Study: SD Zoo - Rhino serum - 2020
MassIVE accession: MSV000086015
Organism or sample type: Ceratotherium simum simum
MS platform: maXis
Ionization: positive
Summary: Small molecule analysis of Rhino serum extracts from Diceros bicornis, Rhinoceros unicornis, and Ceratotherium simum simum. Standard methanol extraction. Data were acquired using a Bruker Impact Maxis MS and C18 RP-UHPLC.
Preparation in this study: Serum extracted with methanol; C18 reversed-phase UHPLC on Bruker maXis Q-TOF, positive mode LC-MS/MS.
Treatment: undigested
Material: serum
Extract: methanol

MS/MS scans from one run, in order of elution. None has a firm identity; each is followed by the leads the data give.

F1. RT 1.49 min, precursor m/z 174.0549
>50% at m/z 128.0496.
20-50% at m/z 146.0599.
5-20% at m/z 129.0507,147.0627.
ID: [M+H]+ of C10H7NO2; best candidate, uncertain: 2-quinolinecarboxylic acid, O=C(O)c1ccc2ccccc2n1.
Ranked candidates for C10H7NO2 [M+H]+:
- 2-quinolinecarboxylic acid, O=C(O)c1ccc2ccccc2n1 0.64
- something else 0.36
Fragment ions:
- 146.0599 C9H8NO+ loss of CO
- 128.0496 C9H6N+ loss of CH2O2

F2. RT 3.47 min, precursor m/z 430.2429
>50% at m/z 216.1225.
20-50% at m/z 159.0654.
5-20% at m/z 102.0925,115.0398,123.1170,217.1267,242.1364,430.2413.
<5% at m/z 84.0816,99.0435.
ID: Likely COC(=O)CCC(=O)OCCN1C(C)(C)CC(OC(=O)CCC(=O)OC)CC1(C)C (C21H35NO8, [M+H]+).
Ranked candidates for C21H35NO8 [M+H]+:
- COC(=O)CCC(=O)OCCN1C(C)(C)CC(OC(=O)CCC(=O)OC)CC1(C)C 0.78
- something else 0.22
Fragment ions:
- 430.2413 C21H36NO8+ (precursor)
- 216.1225 C10H18NO4+
- 159.0654 C7H11O4+ (piece *CCOC(=O)CCC(=O)OC)
- 123.1170 C9H15+
- 115.0398 C5H7O3+ (piece *C(=O)CCC(=O)OC)
- 99.0435 C5H7O2+
- 84.0816 C5H10N+ tetrahydropyridinium (piperidine type)

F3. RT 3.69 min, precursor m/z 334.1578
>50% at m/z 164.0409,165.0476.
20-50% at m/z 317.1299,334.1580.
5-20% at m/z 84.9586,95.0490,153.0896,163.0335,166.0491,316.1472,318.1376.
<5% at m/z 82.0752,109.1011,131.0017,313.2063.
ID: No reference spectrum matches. Candidate ion formulas, none certain: C17H24N3O2S+ 0.74. If C17H24N3O2S+: fragment formulas: 317.1299 C17H21N2O2S+, 316.1472 C17H22N3OS+, 165.0476 C8H9N2S+, 163.0335 C8H7N2S+, 109.1011 C8H13+, 95.0490 C6H7O+. Neutral losses: NH3 to 317.1299, H2O to 316.1472.

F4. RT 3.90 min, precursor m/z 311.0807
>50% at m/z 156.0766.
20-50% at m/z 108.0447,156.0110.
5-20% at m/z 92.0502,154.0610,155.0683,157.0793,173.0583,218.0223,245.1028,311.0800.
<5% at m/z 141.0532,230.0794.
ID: Likely Sulfadimethoxine, COc1cc(NS(=O)(=O)c2ccc(N)cc2)nc(OC)n1 (C12H14N4O4S, [M+H]+). Class: Benzene and substituted derivatives.
Ranked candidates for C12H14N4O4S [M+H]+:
- Sulfadimethoxine, COc1cc(NS(=O)(=O)c2ccc(N)cc2)nc(OC)n1 0.79
- sulphamoprine, COc1cc(OC)nc(NS(=O)(=O)c2ccc(N)cc2)n1 0.09
- Sulfadoxine, COc1ncnc(NS(=O)(=O)c2ccc(N)cc2)c1OC 0.05
- something else 0.07
Fragment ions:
- 311.0800 C12H15N4O4S+ (precursor)
- 245.1028 C12H13N4O2+ loss of H2O2S
- 218.0223 C6H8N3O4S+ (piece *S(=O)(=O)Nc1cc(OC)nc(OC)n1)
- 156.0766 C6H10N3O2+ (piece *Nc1cc(OC)nc(OC)n1)
- 156.0110 C6H6NO2S+ (piece *S(=O)(=O)c1ccc(N)cc1)
- 154.0610 C6H8N3O2+ (piece *Nc1cc(OC)nc(OC)n1)
- 108.0447 C6H6NO+
- 92.0502 C6H6N+ (piece *c1ccc(N)cc1)

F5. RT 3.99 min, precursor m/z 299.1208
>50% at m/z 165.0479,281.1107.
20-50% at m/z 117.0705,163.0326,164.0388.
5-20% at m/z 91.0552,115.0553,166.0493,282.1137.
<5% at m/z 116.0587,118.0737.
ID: [M+H]+ of C17H18N2OS; best candidate, uncertain: Cc1ccc2nc(SCC(C)(O)c3ccccc3)[nH]c2c1. Class: Benzimidazoles.
Ranked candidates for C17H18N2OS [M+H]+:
- Cc1ccc2nc(SCC(C)(O)c3ccccc3)[nH]c2c1 0.64
- something else 0.36
Fragment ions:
- 281.1107 C17H17N2S+ loss of H2O
- 165.0479 C8H9N2S+ loss of C9H10O
- 163.0326 C8H7N2S+ loss of C9H12O
- 117.0705 C9H9+ loss of C8H10N2OS
- 115.0553 C9H7+ loss of C8H12N2OS
- 91.0552 C7H7+

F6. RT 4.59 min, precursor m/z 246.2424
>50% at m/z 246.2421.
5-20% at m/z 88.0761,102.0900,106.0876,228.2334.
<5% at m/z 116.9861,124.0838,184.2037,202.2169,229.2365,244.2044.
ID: C14H32NO2+; most likely C14H31NO2 as [M+H]+. No structure assigned. This scan alone may not settle the call.
Ranked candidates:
- 2-[decyl(2-hydroxyethyl)amino]ethanol, CCCCCCCCCCN(CCO)CCO as [M+H]+ 0.38
- Myristic acid, CCCCCCCCCCCCCC(=O)O as [M+NH4]+ 0.07
- something else 0.55
Fragment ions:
- 246.2421 C14H32NO2+ (precursor)
- 228.2334 C14H30NO+ loss of H2O
- 202.2169 C12H28NO+ loss of C2H4O
- 88.0761 C4H10NO+ loss of C10H22O

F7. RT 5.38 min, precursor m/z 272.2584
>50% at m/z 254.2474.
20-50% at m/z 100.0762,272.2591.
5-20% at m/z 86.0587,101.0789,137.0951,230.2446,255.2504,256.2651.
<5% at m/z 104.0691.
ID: C16H34NO2+; most likely C16H33NO2 as [M+H]+. No structure assigned.
Ranked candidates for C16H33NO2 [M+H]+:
- CCCCCCCCCCCCN1CCOC(O)C1 (in silico) 0.11
- something else 0.89
Fragment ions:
- 272.2591 C16H34NO2+ (precursor)
- 254.2474 C16H32NO+ loss of H2O
- 137.0951 C9H13O+ loss of C7H21NO
- 100.0762 C5H10NO+ loss of C11H24O

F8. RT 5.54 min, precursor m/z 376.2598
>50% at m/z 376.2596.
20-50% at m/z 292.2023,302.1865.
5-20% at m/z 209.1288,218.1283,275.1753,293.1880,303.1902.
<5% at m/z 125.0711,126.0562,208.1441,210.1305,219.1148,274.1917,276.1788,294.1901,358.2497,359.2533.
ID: Likely CC(C)(C)C(=O)Nc1cc(NC(=O)C(C)(C)C)cc(NC(=O)C(C)(C)C)c1 (C21H33N3O3, [M+H]+).
Ranked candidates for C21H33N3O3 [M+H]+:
- CC(C)(C)C(=O)Nc1cc(NC(=O)C(C)(C)C)cc(NC(=O)C(C)(C)C)c1 0.71
- something else 0.29
Fragment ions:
- 376.2596 C21H34N3O3+ (precursor)
- 358.2497 C21H32N3O2+ loss of H2O
- 302.1865 C17H24N3O2+ loss of C4H10O
- 292.2023 C16H26N3O2+ (piece *Nc1cc(NC(=O)C(C)(C)C)cc(NC(=O)C(C)(C)C)c1)
- 275.1753 C16H23N2O2+ (piece *c1cc(NC(=O)C(C)(C)C)cc(NC(=O)C(C)(C)C)c1)
- 274.1917 C16H24N3O+ loss of C5H10O2
- 218.1283 C12H16N3O+ loss of C9H18O2
- 209.1288 C11H17N2O2+ loss of C10H17NO
- 208.1441 C11H18N3O+ loss of C10H16O2
- 125.0711 C6H9N2O+

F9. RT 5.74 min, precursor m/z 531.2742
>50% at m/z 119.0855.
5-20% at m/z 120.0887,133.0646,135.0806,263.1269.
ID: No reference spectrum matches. Candidate ion formulas, none certain: C25H43N2O8S+ 0.09. Small ions: 119.0855 C9H11+.

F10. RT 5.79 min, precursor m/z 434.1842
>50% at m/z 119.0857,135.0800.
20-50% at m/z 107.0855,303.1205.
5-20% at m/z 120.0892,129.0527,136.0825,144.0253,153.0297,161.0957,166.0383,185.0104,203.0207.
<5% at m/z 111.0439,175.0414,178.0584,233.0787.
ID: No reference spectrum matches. No formula scored well. Small ions: 119.0857 C9H11+, 107.0855 C8H11+.

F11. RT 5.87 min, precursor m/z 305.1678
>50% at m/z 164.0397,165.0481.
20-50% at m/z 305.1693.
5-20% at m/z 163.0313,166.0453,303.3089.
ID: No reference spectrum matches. Candidate ion formulas, none certain: C17H25N2OS+ 0.39.

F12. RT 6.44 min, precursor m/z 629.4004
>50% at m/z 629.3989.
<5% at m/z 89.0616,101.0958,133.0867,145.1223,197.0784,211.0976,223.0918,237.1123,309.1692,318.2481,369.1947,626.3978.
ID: Best ion formula, uncertain: C35H58NaO8+. This scan alone may not settle the call.
Fragment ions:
- 629.3989 C35H58NaO8+ (precursor)
- 237.1123 C13H17O4+
- 211.0976 C11H15O4+
- 197.0784 C8H14NaO4+
- 145.1223 C8H17O2+
- 101.0958 C6H13O+

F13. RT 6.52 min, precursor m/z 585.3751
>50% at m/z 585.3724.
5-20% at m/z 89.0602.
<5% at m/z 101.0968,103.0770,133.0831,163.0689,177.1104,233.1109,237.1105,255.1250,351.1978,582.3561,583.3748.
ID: Best ion formula, uncertain: C28H58O10P+. This scan alone may not settle the call.

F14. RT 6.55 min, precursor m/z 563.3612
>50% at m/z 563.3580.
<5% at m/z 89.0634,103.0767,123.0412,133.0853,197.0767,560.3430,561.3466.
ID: Best ion formula, uncertain: C32H51O8+. This scan alone may not settle the call.

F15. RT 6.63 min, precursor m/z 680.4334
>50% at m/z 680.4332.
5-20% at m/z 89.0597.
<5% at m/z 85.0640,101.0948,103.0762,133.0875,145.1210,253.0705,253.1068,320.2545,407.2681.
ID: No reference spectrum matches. No formula scored well. Small ions: 103.0762 C5H11O2+, 89.0597 C4H9O2+.
